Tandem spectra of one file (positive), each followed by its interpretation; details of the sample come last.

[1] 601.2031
601.2019, 100 (precursor)
365.1369, 15 (C22H21O5+)
233.0771, 14 (C11H14NaO4+)
381.0918, 9 (C19H18NaO7+)
261.1078, 6 (C13H18NaO4+)
366.1346, 6
479.1657, 4 (C25H28NaO8+)
163.0759, 3 (C10H11O2+)
307.2225, 3
382.1030, 2
319.2195, 2
133.0837, 2
417.2082, 2
431.2698, 2
247.1966, 2
262.1127, 2
420.2742, 1
164.0771, 1
385.1757, 1 (C24H26NaO3+)
150.0634, 1
418.2213, 1
480.1618, 1
243.0939, 1
149.0614, 1
95.1033, 1
91.0565, 1
409.1260, 1
280.2373, 1
Interpretation: Ion formula probably C32H34NaO10+. A better scan would help confirm this. Estimated probability 0.81. Retention 7.4 min.

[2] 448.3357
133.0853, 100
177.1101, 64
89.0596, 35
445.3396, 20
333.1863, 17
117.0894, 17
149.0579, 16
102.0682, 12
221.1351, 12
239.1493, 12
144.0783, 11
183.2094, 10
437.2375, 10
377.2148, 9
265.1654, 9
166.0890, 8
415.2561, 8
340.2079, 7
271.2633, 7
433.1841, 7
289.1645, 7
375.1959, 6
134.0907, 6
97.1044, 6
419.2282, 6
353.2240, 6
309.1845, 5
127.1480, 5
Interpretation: Low-mass fragments fit 127.1480 C9H19+, 89.0596 C4H9O2+. Retention 7.5 min.

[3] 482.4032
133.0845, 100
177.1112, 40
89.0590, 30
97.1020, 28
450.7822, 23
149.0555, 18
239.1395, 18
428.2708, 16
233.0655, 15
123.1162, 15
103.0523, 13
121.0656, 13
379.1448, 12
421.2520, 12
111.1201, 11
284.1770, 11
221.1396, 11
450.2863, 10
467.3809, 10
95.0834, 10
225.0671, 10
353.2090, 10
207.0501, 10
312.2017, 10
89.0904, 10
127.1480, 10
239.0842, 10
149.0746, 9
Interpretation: Ion formula C25H56NO7+; adduct and structure open. A better scan would help confirm this. Retention 7.5 min.

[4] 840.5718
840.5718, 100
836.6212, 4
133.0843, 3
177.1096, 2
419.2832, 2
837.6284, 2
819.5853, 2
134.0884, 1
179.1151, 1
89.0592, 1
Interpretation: Ion formula probably C46H83NO10P+. A better scan would help confirm this. Retention 7.5 min.

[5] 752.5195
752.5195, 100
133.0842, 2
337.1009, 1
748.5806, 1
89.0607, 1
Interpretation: Ion formula probably C42H75NO8P+. A better scan would help confirm this. Retention 7.5 min.

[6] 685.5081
133.0849, 100 (C6H13O3+)
177.1103, 80
89.0598, 28 (C4H9O2+)
117.0909, 20 (C6H13O2+)
227.2312, 14
271.2675, 14
353.2164, 12 (C16H33O8+)
265.1606, 11
183.2197, 11
221.1358, 10
375.2443, 10
619.4386, 10 (C33H63O10+ (C2H10O2 lost))
222.1451, 9
227.1242, 8
131.0708, 8 (C6H11O3+)
685.5032, 8 (precursor)
385.1765, 7
173.1345, 7
386.1684, 7
365.1371, 7
315.2906, 7
682.4387, 7
127.1444, 6
45.0362, 6
134.0899, 6
113.1311, 6
397.2291, 6
149.0574, 6
Interpretation: Ion formula probably C35H73O12+. Estimated probability 0.81. Retention 7.6 min.
Possible structures for C35H72O12 [M+H]+ (probability): CCCCCCCCCCCCCOCCOCCOCCOCCOCCOCCOCCOCCOCCOCCOCCO 0.13 | CC(C)CCCCCCCCCCOCCOCCOCCOCCOCCOCCOCCOCCOCCOCCOCCO 0.05 | other 0.82

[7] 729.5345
133.0850, 100 (C6H13O3+)
177.1116, 81 (C8H17O4+)
89.0595, 51 (C4H9O2+)
221.1386, 27 (C10H21O5+)
663.4669, 23 (C35H67O11+ (C2H10O2 lost))
271.2588, 21
149.0597, 19 (C9H9O2+)
315.2828, 17
726.4685, 16
183.2072, 16
117.0929, 15
727.4671, 14
283.1680, 13 (C19H23O2+)
631.4323, 11
503.3076, 11
442.2923, 11
227.2328, 11
111.1178, 10
444.2189, 10
239.1444, 10
180.1331, 10
435.2675, 9
219.1183, 9
375.2521, 8 (C23H35O4+)
150.1366, 8
118.0928, 8
509.2080, 8
315.1219, 8
Interpretation: Likely formula C37H76O13 ([M+H]+, ion C37H77O13+). Estimated probability 0.74. Retention 7.6 min.
Possible structures for C37H76O13 [M+H]+ (probability): CCCCCCCCCCCCCOCCOCCOCCOCCOCCOCCOCCOCCOCCOCCOCCOCCO 0.14 | other 0.86

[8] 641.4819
133.0859, 100 (C6H13O3+)
177.1119, 54 (C8H17O4+)
411.3602, 26
183.2118, 22
337.1056, 20
113.1330, 18 (C8H17+)
638.4189, 18
149.0573, 16
639.4084, 16
164.9191, 13
89.0592, 12 (C4H9O2+)
117.0898, 11 (C6H13O2+)
175.0946, 11
311.2307, 11
283.1722, 10
393.3470, 10
157.0849, 10 (C8H13O3+)
227.2376, 9
163.0783, 9
95.0835, 9
428.3589, 9
326.2094, 9
221.1473, 9
235.2427, 8
156.0941, 8
283.2579, 8
138.1372, 8
338.1144, 8
Interpretation: Likely formula C33H68O11 ([M+H]+, ion C33H69O11+). Estimated probability 0.77. Retention 7.6 min.
Possible structures for C33H68O11 [M+H]+ (probability): C13-Alcohol-10-ethoxylate, CCCCCCCCCCCCCOCCOCCOCCOCCOCCOCCOCCOCCOCCOCCO 0.38 | CCCCCCCOCCOCCOCCOCCOCC(O)COCCOCCOCCOCCOCCCCCCC 0.04 | CC(C)CCCCCCCCCCOCCOCCOCCOCCOCCOCCOCCOCCOCCOCCO 0.03 | CCCCCCCCCCCC(C)OCCOCCOCCOCCOCCOCCOCCOCCOCCOCCO 0.03 | other 0.52

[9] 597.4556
149.0596, 100 (C9H9O2+)
133.0857, 49 (C6H13O3+)
163.0739, 46 (C10H11O2+)
233.0769, 42
381.0945, 39
479.1619, 23
105.0321, 23
177.1120, 18 (C8H17O4+)
89.0599, 18 (C4H9O2+)
183.2099, 11 (C13H27+)
164.0713, 11
134.0874, 10
150.0624, 9
178.1158, 9
195.1236, 8
221.1357, 6
99.1180, 5
127.1478, 5 (C9H19+)
193.0828, 5
415.2535, 5 (C18H39O10+)
141.1630, 5 (C10H21+)
531.3843, 5
595.3691, 5
106.0391, 5
85.1053, 4
271.2575, 4
366.1326, 4
194.0868, 4
Interpretation: Ion formula probably C31H65O10+. A better scan would help confirm this. Estimated probability 0.79. Retention 7.6 min.
Possible structures for C31H64O10 [M+H]+ (probability): CCCCCCCCCCCCCOCCOCCOCCOCCOCCOCCOCCOCCOCCO 0.09 | CC(C)CCCCCCCCCCOCCOCCOCCOCCOCCOCCOCCOCCOCCO 0.04 | COCCCCCCC(OC)C(CCCCCCCCOCCOCCOCCOCCOCCOCCO)OC 0.03 | other 0.84

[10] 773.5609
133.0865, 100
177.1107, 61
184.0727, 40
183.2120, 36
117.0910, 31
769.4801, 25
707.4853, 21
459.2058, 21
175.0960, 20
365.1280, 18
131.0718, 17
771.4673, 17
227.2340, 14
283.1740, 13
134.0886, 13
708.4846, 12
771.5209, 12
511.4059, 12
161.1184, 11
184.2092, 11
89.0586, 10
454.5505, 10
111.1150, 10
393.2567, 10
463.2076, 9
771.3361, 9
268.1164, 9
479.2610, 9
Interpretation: Low-mass fragments fit 117.0910 C6H13O2+, 89.0586 C4H9O2+. Retention 7.6 min.

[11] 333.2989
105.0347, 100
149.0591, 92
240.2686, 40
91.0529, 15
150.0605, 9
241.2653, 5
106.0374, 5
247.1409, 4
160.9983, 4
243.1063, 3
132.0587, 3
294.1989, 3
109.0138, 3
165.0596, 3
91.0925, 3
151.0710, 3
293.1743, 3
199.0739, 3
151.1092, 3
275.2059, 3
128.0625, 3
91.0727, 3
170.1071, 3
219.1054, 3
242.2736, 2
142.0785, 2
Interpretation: Ion formula probably C19H41O4+. A better scan would help confirm this. Retention 7.6 min.

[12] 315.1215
105.0335, 100 (C7H5O+)
149.0595, 98 (C9H9O2+)
150.0657, 13
77.0374, 7 (C6H5+)
147.1199, 5
106.0379, 4
105.0596, 4
167.0572, 4
97.0610, 3
253.0974, 3
276.2154, 3
105.0955, 3
121.0625, 3
135.1134, 3
172.0953, 3
199.1458, 3
145.0188, 3
135.1347, 3
163.0254, 3
233.0758, 2
202.1227, 2
173.0423, 2
277.7171, 2
Interpretation: [M+H]+ of C18H18O5; best candidate, uncertain: Diethylene glycol dibenzoate, O=C(OCCOCCOC(=O)c1ccccc1)c1ccccc1. Class: Benzene and substituted derivatives. A better scan would help confirm this. Estimated probability 0.68. Retention 7.7 min.
Possible structures for C18H18O5 [M+H]+ (probability): Diethylene glycol dibenzoate, O=C(OCCOCCOC(=O)c1ccccc1)c1ccccc1 0.68 | other 0.32

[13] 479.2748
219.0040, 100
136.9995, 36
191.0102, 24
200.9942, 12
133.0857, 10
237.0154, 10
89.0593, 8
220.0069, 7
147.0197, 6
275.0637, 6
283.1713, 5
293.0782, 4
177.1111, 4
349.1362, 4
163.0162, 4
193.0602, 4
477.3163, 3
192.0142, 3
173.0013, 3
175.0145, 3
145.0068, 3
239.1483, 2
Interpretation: Low-mass fragments fit 133.0857 C6H13O3+, 89.0593 C4H9O2+. Retention 7.7 min.

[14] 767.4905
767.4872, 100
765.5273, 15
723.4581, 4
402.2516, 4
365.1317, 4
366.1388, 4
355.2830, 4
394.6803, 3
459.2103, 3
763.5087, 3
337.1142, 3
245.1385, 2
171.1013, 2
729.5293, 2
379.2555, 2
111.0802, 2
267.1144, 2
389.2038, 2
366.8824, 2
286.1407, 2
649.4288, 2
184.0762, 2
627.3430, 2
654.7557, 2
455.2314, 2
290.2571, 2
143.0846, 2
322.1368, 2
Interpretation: Low-mass fragments fit 171.1013 C9H15O3+, 143.0846 C11H11+, 111.0802 C7H11O+. Retention 7.7 min.

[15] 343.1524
105.0334, 100 (C7H5O+)
163.0744, 37 (C10H11O2+)
341.2550, 13
163.0270, 9
106.0375, 9
185.0439, 8 (C8H9O5+)
233.0692, 7
160.1485, 7
143.0865, 7
252.1689, 6
215.1798, 6
149.1316, 5 (C11H17+)
258.1730, 5
172.9698, 5
189.0493, 5
239.1787, 5
283.2681, 5
339.1259, 5
118.9949, 5
137.9788, 4
291.1706, 4
159.0082, 4
269.2150, 4
Interpretation: [M+H]+ of C20H22O5; best candidate, uncertain: Di(propylene glycol) dibenzoate, CC(COCC(C)OC(=O)c1ccccc1)OC(=O)c1ccccc1. Estimated probability 0.57. Retention 7.7 min.
Possible structures for C20H22O5 [M+H]+ (probability): Di(propylene glycol) dibenzoate, CC(COCC(C)OC(=O)c1ccccc1)OC(=O)c1ccccc1 0.57 | 3-(2-benzoyloxypropoxy)propyl benzoate, CC(COCCCOC(=O)c1ccccc1)OC(=O)c1ccccc1 0.15 | 2-(2-benzoyloxypropoxy)propyl benzoate, CC(COC(=O)c1ccccc1)OCC(C)OC(=O)c1ccccc1 0.09 | other 0.19

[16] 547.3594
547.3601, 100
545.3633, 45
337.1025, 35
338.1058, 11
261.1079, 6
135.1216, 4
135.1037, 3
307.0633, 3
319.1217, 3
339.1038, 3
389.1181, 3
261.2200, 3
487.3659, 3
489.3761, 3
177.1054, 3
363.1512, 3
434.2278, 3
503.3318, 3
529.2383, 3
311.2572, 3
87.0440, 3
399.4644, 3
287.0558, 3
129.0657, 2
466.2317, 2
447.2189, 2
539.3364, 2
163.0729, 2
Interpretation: Low-mass fragments fit 129.0657 C5H9N2O2+, 87.0440 C4H7O2+. Retention 7.7 min.

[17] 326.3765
326.3756, 100 (precursor)
186.2207, 55 (C12H28N+)
184.2044, 10
187.2239, 6
Interpretation: Tentatively Didecyl-dimethylammonium, CCCCCCCCCC[N+](C)(C)CCCCCCCCCC or a related isomer (C22H48N, [M]+). A better scan would help confirm this. Estimated probability 0.57. Retention 7.7 min.
Possible structures for C22H48N [M]+ (probability): Didecyl-dimethylammonium, CCCCCCCCCC[N+](C)(C)CCCCCCCCCC 0.57 | other 0.43

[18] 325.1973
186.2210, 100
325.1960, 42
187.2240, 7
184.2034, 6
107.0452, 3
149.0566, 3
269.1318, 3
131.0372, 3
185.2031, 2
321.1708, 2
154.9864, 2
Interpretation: Ion formula probably C16H30NaO5+. This ion alone may not settle the call. Much of the strong signal is not assigned to this ion. Retention 7.8 min.

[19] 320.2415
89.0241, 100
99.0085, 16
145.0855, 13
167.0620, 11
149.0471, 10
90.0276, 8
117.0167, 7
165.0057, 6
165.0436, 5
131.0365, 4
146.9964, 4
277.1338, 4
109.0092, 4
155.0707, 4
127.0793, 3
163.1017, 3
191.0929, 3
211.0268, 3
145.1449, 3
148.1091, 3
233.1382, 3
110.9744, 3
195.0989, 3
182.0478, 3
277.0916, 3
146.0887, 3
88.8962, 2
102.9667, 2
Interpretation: Ion formula probably C16H34NO5+. A better scan would help confirm this. Retention 7.8 min.

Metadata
Source: Homo sapiens
Instrument: maXis
Study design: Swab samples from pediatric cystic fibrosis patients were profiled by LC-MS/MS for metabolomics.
Method: maXis LC-MS/MS
Clinical group: pediatric cystic fibrosis
Data set: Pediatric CF samples
